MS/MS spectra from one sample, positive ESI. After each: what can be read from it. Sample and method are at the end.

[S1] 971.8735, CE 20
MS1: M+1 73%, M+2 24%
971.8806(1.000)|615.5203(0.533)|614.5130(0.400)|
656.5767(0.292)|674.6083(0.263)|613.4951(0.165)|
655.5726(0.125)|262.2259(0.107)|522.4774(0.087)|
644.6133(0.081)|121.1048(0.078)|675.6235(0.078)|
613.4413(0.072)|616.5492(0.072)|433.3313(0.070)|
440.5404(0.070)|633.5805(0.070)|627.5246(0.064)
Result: Ion formula probably C61H115N2O6+. This ion alone may not settle the call. Retention 587 s.
Peak assignments: 433.3313 C27H45O4+; 614.5130 C39H68NO4+; 615.5203 C39H69NO4+•; 616.5492 C36H74NO6+; 627.5246 C40H69NO4+•; 644.6133 C43H80O3+•; 656.5767 C43H76O4+•; 674.6083 C43H80NO4+; 675.6235 C39H83N2O6+; 971.8806 precursor

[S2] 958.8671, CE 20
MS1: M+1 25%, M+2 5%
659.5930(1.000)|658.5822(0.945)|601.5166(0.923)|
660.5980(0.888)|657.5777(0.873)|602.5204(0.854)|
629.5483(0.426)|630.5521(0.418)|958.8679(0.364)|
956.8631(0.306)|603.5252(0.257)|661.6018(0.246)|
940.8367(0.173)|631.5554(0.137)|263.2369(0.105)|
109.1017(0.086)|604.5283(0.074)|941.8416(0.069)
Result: The ion is C61H114NO6+. What was isolated is the M+2 isotope of that ion. Retention 588 s.

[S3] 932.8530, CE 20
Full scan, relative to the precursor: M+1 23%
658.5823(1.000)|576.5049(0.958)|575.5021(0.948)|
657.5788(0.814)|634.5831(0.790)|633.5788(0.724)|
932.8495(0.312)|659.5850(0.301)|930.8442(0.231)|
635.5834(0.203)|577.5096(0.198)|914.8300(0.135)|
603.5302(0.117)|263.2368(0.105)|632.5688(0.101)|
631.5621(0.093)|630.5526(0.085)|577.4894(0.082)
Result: The ion is C59H112NO6+. What was isolated is the M+2 isotope of that ion. Retention 588 s.

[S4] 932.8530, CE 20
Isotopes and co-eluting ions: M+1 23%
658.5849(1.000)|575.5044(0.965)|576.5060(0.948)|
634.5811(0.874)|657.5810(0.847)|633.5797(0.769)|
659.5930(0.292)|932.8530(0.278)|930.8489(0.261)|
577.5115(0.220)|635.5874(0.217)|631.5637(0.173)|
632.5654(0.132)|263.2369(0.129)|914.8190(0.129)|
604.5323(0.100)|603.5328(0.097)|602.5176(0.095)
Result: The ion is C59H112NO6+. What was isolated is the M+2 isotope of that ion. Retention 589 s.

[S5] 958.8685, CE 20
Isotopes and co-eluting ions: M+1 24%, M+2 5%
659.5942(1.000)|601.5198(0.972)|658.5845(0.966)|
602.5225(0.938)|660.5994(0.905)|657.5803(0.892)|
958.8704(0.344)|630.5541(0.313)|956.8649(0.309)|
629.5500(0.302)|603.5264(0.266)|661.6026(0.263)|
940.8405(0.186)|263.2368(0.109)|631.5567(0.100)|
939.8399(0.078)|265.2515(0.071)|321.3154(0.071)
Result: Ion formula probably C61H114NO6+. Retention 590 s.

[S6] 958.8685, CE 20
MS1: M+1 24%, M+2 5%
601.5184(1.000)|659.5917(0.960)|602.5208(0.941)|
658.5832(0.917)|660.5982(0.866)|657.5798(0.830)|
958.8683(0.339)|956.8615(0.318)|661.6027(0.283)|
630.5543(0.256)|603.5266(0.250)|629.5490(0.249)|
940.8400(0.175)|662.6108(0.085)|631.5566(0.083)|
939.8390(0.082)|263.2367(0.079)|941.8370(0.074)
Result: The ion is C61H114NO6+. What was isolated is the M+2 isotope of that ion. Retention 592 s.

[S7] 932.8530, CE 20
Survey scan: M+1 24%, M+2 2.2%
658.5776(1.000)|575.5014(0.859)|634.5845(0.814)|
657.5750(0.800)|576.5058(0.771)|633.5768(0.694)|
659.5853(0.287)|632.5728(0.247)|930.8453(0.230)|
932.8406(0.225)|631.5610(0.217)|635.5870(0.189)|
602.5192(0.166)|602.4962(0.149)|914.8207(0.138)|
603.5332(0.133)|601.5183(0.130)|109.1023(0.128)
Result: The ion is C59H112NO6+. What was isolated is the M+2 isotope of that ion. Retention 592 s.

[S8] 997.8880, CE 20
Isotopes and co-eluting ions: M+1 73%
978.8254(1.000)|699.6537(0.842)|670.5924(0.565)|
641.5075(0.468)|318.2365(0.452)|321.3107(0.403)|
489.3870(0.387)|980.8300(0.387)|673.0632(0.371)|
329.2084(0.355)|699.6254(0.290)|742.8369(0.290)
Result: The ion is C63H117N2O6+. This ion alone may not settle the call. Retention 592 s.

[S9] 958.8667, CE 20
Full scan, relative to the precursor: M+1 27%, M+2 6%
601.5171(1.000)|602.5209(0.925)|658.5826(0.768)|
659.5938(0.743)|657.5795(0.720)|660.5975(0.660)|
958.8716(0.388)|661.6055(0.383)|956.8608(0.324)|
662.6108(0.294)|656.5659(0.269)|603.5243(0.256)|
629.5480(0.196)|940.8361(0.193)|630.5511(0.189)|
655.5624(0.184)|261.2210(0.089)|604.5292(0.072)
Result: The ion is C61H114NO6+. What was isolated is the M+2 isotope of that ion. Retention 593 s.

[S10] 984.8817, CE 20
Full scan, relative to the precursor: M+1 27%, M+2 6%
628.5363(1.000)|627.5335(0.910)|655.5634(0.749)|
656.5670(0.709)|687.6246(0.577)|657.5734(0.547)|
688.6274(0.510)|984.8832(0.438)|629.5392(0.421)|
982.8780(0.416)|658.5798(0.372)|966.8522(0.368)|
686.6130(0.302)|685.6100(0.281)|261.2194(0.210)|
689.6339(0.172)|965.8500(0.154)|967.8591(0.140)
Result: The ion is C63H116NO6+. What was isolated is the M+2 isotope of that ion. Retention 593 s.

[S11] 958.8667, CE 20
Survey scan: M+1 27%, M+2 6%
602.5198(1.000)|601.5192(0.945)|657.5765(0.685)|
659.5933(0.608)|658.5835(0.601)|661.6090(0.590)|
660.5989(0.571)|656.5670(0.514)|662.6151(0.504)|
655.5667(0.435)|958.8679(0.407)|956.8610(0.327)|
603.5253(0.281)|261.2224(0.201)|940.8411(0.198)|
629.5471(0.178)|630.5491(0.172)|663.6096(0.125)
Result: The ion is C61H114NO6+. What was isolated is the M+2 isotope of that ion. Retention 594 s.

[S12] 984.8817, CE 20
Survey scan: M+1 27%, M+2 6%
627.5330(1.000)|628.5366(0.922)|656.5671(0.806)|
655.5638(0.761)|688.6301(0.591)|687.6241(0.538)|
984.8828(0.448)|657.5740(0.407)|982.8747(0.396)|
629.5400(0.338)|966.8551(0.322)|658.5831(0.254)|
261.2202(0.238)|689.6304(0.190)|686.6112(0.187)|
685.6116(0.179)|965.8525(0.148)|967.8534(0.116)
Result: The ion is C63H116NO6+. What was isolated is the M+2 isotope of that ion. Retention 594 s.

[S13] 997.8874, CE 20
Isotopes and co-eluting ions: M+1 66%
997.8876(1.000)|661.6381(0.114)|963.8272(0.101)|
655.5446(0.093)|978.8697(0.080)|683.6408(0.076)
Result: Ion formula probably C63H117N2O6+. This ion alone may not settle the call. Retention 594 s.
Peak assignments: 655.5446 C41H71N2O4+; 661.6381 C46H81N2+; 978.8697 C63H114N2O5+•; 997.8876 precursor

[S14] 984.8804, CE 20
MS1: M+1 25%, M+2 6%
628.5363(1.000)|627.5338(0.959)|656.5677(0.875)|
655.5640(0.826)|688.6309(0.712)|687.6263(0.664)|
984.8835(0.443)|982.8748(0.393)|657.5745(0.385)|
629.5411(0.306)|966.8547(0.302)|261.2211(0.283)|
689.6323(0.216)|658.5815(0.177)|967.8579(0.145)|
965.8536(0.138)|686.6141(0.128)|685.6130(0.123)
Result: The ion is C63H116NO6+. What was isolated is the M+2 isotope of that ion. Retention 595 s.

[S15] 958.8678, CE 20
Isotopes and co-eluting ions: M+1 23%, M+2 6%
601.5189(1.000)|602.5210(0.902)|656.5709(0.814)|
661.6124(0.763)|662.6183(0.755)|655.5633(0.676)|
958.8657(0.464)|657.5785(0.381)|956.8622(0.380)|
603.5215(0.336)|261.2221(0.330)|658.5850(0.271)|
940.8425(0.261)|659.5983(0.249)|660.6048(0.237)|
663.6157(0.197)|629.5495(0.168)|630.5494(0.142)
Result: The ion is C61H114NO6+. Likely class: Glycerolipids. What was isolated is the M+2 isotope of that ion. Retention 595 s.

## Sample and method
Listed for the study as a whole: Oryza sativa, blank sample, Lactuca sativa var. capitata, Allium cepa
Mass spectrometer: Waters Xevo G2 Q-Tof
Sample metadata: organism: Brassica napus; tissue: seed
Dataset: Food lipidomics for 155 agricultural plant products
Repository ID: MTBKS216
